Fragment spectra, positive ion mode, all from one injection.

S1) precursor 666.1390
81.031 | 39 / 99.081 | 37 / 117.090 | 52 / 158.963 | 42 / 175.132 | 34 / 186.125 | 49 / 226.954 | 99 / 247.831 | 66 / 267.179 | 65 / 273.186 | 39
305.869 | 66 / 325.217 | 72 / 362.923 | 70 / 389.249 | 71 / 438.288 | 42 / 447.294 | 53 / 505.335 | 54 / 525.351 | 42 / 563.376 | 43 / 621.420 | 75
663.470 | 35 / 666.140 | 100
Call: Reads as inorganic or metal-containing ion. This scan alone may not settle the call. Observed at 600 s.

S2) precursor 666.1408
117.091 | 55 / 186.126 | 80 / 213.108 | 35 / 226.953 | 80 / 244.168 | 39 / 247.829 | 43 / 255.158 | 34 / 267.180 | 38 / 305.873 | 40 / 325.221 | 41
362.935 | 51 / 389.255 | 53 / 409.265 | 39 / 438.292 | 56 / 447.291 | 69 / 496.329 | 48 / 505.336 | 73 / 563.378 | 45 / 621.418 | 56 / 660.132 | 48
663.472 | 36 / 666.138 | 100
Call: Reads as inorganic or metal-containing ion. This scan alone may not settle the call. Observed at 600 s.

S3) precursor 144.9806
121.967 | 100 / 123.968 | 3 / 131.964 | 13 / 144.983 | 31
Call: Reads as inorganic or metal-containing ion. Observed at 602 s.

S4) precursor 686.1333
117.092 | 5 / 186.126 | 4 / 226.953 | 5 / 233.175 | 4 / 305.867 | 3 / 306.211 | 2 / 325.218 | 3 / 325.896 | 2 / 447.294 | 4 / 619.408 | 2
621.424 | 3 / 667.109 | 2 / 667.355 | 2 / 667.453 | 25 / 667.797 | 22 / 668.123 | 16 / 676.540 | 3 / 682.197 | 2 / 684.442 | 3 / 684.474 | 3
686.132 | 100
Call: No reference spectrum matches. No confident formula. Losses from the precursor: H2O to 668.123. Low-mass fragments fit 117.092 C6H13O2+. Observed at 608 s.

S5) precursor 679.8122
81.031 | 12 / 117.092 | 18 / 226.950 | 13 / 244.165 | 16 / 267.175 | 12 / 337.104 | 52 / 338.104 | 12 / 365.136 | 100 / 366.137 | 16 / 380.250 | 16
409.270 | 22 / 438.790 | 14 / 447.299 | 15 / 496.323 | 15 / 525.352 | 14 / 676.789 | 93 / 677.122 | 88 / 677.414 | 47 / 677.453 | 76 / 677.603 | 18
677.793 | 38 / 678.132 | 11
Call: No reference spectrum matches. No confident formula. Low-mass fragments fit 117.092 C6H13O2+. Observed at 612 s.

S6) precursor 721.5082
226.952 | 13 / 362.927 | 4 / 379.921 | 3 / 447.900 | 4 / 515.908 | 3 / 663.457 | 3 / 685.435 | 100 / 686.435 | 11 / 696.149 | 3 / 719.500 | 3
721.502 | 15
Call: Best ion formula, uncertain: C44H70N2O4P+. This ion alone may not settle the call. Much of the strong signal is not assigned to this ion. Observed at 614 s.

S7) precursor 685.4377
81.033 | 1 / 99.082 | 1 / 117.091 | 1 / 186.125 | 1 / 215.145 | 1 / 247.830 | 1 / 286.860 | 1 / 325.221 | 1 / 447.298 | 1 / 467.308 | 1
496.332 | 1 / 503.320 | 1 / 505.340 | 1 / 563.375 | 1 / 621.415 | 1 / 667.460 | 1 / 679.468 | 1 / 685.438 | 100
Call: Best ion formula, uncertain: C42H63NaO4P+. This ion alone may not settle the call. Observed at 615 s.

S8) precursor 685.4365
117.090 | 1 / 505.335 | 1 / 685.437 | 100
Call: Best ion formula, uncertain: C42H63NaO4P+. This ion alone may not settle the call. Observed at 616 s.

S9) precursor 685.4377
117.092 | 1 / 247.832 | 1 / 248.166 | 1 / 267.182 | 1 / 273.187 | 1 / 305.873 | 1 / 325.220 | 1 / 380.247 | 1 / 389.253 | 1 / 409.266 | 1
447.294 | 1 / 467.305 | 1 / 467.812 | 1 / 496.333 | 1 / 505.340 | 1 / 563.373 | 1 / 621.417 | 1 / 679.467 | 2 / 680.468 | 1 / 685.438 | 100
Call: Best ion formula, uncertain: C42H63NaO4P+. This ion alone may not settle the call. Observed at 617 s.

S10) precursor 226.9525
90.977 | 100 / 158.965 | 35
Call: Likely salt cluster ion: C3HO4F3Na3+. Observed at 624 s.

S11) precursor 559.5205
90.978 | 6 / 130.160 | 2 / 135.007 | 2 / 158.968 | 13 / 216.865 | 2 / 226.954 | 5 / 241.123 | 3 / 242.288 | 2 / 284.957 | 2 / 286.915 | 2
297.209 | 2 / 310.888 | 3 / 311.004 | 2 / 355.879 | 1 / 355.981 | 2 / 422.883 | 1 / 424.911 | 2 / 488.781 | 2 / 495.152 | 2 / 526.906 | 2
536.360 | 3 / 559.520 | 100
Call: Best ion formula, uncertain: C34H68N2NaO2+. This ion alone may not settle the call. Observed at 624 s.

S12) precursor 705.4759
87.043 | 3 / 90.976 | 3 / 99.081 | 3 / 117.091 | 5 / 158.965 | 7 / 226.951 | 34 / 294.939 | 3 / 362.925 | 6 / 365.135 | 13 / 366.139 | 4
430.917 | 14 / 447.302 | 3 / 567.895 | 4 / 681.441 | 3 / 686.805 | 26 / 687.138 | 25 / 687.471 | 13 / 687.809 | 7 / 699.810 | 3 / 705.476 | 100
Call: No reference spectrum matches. No confident formula. Low-mass fragments fit 117.091 C6H13O2+, 99.081 C6H11O+. Observed at 626 s.

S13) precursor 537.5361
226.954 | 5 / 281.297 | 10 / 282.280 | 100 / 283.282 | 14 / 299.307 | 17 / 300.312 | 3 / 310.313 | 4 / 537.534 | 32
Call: Tentatively N-[2-(hexadecanoylamino)ethyl]hexadecanamide, CCCCCCCCCCCCCCCC(=O)NCCNC(=O)CCCCCCCCCCCCCCC or a related isomer (C34H68N2O2, [M+H]+). This scan alone may not settle the call. Observed at 627 s.
Structure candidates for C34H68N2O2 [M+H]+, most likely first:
N-[2-(hexadecanoylamino)ethyl]hexadecanamide, CCCCCCCCCCCCCCCC(=O)NCCNC(=O)CCCCCCCCCCCCCCC, p=70%
not listed, p=30%
Annotated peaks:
282.280 = C18H36NO+
299.307 = C18H39N2O+
537.534 = C34H69N2O2+ (precursor)

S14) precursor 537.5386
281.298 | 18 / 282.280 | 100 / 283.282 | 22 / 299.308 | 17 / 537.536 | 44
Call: [M+H]+ of C34H68N2O2; probably N-[2-(hexadecanoylamino)ethyl]hexadecanamide, CCCCCCCCCCCCCCCC(=O)NCCNC(=O)CCCCCCCCCCCCCCC or a near isomer. Class: Fatty Acyls. Observed at 627 s.
Structure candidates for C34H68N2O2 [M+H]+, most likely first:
N-[2-(hexadecanoylamino)ethyl]hexadecanamide, CCCCCCCCCCCCCCCC(=O)NCCNC(=O)CCCCCCCCCCCCCCC, p=71%
not listed, p=29%
Annotated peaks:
282.280 = C18H36NO+
537.536 = C34H69N2O2+ (precursor)

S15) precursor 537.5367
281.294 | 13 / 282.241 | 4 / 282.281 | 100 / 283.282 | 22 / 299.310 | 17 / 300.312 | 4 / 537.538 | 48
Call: Ion formula C34H69N2O2+; adduct and structure open. This scan alone may not settle the call. Observed at 628 s.

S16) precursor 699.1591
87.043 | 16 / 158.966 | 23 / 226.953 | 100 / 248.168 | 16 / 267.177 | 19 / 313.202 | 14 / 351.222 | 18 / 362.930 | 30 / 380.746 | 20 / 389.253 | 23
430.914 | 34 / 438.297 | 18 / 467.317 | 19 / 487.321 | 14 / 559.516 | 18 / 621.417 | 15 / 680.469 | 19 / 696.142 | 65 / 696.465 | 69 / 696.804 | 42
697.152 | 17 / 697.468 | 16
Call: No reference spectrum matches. No confident formula. Low-mass fragments fit 87.043 C4H7O2+. Observed at 629 s.

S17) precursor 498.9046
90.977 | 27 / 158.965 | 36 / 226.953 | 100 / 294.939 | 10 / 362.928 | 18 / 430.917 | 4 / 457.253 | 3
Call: Reads as inorganic or metal-containing ion. Observed at 643 s.

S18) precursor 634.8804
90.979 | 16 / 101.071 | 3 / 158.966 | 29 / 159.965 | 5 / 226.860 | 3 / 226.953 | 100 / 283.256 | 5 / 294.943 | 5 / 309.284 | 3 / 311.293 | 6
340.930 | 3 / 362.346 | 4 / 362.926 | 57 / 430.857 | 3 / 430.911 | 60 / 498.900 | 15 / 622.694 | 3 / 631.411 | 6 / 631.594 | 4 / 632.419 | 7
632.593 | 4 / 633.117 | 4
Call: Reads as inorganic or metal-containing ion. Observed at 657 s.

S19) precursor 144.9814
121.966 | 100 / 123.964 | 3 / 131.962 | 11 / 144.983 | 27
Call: Reads as inorganic or metal-containing ion. Observed at 659 s.

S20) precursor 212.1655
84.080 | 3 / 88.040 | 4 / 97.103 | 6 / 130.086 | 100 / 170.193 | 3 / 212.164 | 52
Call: Likely formula C12H21NO2 ([M+H]+, ion C12H22NO2+). This scan alone may not settle the call. Observed at 660 s.
Structure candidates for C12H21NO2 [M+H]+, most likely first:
cyclohexyl piperidine-2-carboxylate, O=C(OC1CCCCC1)C1CCCCN1, p=15%
1-cyclohexylpiperidine-2-carboxylic acid, O=C(O)C1CCCCN1C1CCCCC1, p=6%
not listed, p=79%
Annotated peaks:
88.040 = C3H6NO2+
130.086 = C6H12NO2+ (loss of C6H10)
212.164 = C12H22NO2+ (precursor)

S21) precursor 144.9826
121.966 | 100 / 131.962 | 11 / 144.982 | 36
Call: Reads as inorganic or metal-containing ion. Observed at 661 s.

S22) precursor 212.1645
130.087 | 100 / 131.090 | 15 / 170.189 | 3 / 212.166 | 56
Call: Likely formula C12H21NO2 ([M+H]+, ion C12H22NO2+). Observed at 661 s.
Structure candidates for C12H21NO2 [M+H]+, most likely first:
cyclohexyl piperidine-2-carboxylate, O=C(OC1CCCCC1)C1CCCCN1, p=19%
1-cyclohexylpiperidine-2-carboxylic acid, O=C(O)C1CCCCN1C1CCCCC1, p=8%
not listed, p=73%
Annotated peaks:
130.087 = C6H12NO2+ (loss of C6H10)
212.166 = C12H22NO2+ (precursor)

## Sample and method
Organism or sample type: Homo sapiens
Mass spectrometer: maXis
Preparation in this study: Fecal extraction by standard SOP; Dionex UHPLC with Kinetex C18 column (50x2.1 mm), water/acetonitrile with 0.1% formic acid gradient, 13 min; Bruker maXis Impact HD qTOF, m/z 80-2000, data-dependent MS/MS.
Material: feces
Title: Danone fermentation study
Repository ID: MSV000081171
